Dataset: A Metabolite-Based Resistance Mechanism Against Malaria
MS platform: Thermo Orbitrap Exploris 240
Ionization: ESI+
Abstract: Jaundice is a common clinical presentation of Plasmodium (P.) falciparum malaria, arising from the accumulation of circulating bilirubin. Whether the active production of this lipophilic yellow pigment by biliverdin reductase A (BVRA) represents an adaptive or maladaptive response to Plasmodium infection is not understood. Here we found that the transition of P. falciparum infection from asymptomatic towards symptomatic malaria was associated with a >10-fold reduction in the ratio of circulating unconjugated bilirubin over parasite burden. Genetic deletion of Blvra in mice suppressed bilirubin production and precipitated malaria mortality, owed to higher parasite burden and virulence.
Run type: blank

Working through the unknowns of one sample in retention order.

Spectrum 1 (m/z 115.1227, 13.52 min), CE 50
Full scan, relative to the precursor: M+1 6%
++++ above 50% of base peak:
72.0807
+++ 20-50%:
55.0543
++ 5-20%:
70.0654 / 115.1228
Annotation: C6H15N2+; most likely C6H14N2 as [M+H]+. No structure assigned.
Candidates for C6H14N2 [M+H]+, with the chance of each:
  2,4,5-trimethylimidazolidine, CC1NC(C)C(C)N1 5%
  2-methyl-1,3-diazepane, CC1NCCCCN1 4%
  N'-ethenylbutane-1,4-diamine, C=CNCCCCN 4%
  2-(aziridin-1-yl)-2-methylpropan-1-amine, CC(C)(CN)N1CC1 3%
  none of these 84%
Peak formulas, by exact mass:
  55.0543 = C4H7+ (C2H8N2 lost)
  70.0654 = C4H8N+ (C2H7N lost)
  72.0807 = C4H10N+ (C2H5N lost)
  115.1228 = C6H15N2+ (precursor)

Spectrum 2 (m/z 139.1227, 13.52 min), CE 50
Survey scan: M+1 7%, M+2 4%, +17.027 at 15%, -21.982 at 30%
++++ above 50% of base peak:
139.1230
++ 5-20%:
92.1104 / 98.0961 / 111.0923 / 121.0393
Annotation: Composition C8H15N2+; not identified further.

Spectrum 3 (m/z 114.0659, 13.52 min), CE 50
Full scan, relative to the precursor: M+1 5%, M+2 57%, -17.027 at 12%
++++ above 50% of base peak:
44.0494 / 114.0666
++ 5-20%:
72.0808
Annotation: Likely Creatinine, CN1CC(=O)NC1=N (C4H7N3O, [M+H]+).
Candidates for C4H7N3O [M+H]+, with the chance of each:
  Creatinine, CN1CC(=O)NC1=N 86%
  none of these 14%
Peak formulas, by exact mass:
  44.0494 = C2H6N+ (C2H2N2O lost)
  114.0666 = C4H8N3O+ (precursor)

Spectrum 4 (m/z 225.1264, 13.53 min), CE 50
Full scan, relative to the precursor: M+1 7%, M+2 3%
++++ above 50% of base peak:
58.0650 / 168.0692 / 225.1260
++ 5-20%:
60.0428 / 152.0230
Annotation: Best ion formula, uncertain: C8H21N2O3S+.
Peak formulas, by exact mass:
  58.0650 = C3H8N+ (C5H13NO3S lost)
  168.0692 = C5H14NO3S+ (C3H7N lost)
  225.1260 = C8H21N2O3S+ (precursor)

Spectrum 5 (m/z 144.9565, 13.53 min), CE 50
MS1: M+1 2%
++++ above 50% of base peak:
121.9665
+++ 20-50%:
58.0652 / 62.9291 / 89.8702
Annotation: Likely inorganic or metal-containing ion.

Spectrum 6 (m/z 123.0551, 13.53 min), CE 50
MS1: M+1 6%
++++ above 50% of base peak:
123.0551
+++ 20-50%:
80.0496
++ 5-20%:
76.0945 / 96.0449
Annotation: C6H7N2O+; most likely C6H6N2O as [M+H]+. No structure assigned.
Candidates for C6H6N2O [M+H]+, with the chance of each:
  Nicotinamide, NC(=O)c1cccnc1 32%
  Isonicotinamide, NC(=O)c1ccncc1 10%
  none of these 58%
Peak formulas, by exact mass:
  80.0496 = C5H6N+ (HNCO lost)
  96.0449 = C5H6NO+ (HCN lost)
  123.0551 = C6H7N2O+ (precursor)

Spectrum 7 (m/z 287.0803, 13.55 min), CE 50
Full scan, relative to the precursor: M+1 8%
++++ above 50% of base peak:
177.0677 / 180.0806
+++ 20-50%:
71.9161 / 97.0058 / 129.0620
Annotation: Best ion formula, uncertain: C9H21O6P2+. A better scan would help confirm this. Much of the strong signal is not assigned to this ion.

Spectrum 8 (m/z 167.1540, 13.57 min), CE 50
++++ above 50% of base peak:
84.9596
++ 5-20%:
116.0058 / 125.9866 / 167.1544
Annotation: Likely inorganic or metal-containing ion. A better scan would help confirm this. The spectrum may be mixed.

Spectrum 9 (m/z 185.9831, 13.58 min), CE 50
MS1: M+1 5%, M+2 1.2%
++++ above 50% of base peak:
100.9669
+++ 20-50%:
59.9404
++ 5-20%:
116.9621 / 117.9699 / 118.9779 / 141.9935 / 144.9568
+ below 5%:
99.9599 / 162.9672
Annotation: Likely inorganic or metal-containing ion.

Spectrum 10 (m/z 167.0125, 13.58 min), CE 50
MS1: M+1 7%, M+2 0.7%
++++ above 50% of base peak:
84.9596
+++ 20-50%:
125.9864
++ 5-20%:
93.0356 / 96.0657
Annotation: Likely inorganic or metal-containing ion.

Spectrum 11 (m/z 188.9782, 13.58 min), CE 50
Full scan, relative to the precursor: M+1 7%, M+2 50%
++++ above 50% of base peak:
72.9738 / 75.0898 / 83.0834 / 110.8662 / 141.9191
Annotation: Likely inorganic or metal-containing ion.

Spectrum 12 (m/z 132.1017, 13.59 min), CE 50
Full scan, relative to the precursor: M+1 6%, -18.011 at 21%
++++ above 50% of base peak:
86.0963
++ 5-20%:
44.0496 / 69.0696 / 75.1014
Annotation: Likely Leucine, CC(C)CC(N)C(=O)O or a close isomer (C6H13NO2, [M+H]+).
Candidates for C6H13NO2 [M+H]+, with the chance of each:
  Leucine, CC(C)CC(N)C(=O)O 82%
  none of these 18%
Peak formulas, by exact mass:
  44.0496 = C2H6N+ (C4H8O2 lost)
  69.0696 = C5H9+ (CH5NO2 lost)
  86.0963 = C5H12N+ (CH2O2 lost)

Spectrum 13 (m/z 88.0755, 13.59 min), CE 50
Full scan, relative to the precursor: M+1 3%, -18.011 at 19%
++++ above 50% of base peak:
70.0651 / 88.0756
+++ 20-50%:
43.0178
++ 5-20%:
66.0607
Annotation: C4H10NO+; most likely C4H9NO as [M+H]+. No structure assigned.
Candidates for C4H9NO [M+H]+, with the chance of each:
  2-(1-Aziridinyl)ethanol, OCCN1CC1 10%
  (1-methylaziridin-2-yl)methanol, CN1CC1CO 3%
  1-(methylamino)prop-2-en-1-ol, C=CC(O)NC 3%
  none of these 84%
Peak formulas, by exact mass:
  43.0178 = C2H3O+ (C2H7N lost)
  70.0651 = C4H8N+ (H2O lost)
  88.0756 = C4H10NO+ (precursor)

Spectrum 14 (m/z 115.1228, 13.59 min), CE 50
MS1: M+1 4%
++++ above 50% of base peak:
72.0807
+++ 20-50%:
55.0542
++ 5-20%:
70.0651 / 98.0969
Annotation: C6H15N2+; most likely C6H14N2 as [M+H]+. No structure assigned.
Candidates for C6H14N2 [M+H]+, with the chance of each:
  2,4,5-trimethylimidazolidine, CC1NC(C)C(C)N1 5%
  2-methyl-1,3-diazepane, CC1NCCCCN1 4%
  N'-ethenylbutane-1,4-diamine, C=CNCCCCN 4%
  2-(aziridin-1-yl)-2-methylpropan-1-amine, CC(C)(CN)N1CC1 3%
  none of these 84%
Peak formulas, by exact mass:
  55.0542 = C4H7+ (C2H8N2 lost)
  70.0651 = C4H8N+ (C2H7N lost)
  72.0807 = C4H10N+ (C2H5N lost)
  98.0969 = C6H12N+ (NH3 lost)

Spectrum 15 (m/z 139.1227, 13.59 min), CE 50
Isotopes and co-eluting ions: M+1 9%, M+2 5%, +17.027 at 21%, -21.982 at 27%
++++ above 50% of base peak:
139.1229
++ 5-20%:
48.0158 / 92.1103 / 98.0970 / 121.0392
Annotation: Best ion formula, uncertain: C8H15N2+.

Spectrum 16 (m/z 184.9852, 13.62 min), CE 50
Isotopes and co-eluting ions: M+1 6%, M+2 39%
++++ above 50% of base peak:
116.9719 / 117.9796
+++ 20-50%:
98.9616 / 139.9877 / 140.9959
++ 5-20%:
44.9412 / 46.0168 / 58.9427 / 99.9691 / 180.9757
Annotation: Likely inorganic or metal-containing ion.

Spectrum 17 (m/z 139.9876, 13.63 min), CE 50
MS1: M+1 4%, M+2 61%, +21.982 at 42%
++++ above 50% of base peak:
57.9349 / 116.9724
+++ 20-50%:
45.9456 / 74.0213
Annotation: Likely inorganic or metal-containing ion.

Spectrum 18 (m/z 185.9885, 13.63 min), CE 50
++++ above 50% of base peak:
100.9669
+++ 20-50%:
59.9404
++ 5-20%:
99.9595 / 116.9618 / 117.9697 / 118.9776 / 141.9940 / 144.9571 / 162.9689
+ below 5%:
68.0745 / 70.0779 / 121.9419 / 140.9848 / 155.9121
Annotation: Likely inorganic or metal-containing ion. The spectrum may be mixed.

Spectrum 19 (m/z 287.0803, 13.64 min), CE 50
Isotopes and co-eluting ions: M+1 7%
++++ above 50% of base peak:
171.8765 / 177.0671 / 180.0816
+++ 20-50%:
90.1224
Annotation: Best ion formula, uncertain: C9H21O6P2+. A better scan would help confirm this.

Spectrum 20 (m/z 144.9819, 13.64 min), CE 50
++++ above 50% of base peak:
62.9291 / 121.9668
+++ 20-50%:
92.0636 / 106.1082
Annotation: Likely inorganic or metal-containing ion. The spectrum may be mixed.

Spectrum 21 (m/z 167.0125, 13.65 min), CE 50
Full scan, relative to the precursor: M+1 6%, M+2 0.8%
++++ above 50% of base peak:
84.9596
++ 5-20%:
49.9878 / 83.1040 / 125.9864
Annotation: Likely inorganic or metal-containing ion.

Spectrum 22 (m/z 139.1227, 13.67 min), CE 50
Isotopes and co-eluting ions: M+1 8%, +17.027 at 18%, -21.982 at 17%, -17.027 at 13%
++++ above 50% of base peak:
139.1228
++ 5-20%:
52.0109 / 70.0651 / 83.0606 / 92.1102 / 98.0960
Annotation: Composition C8H15N2+; not identified further.
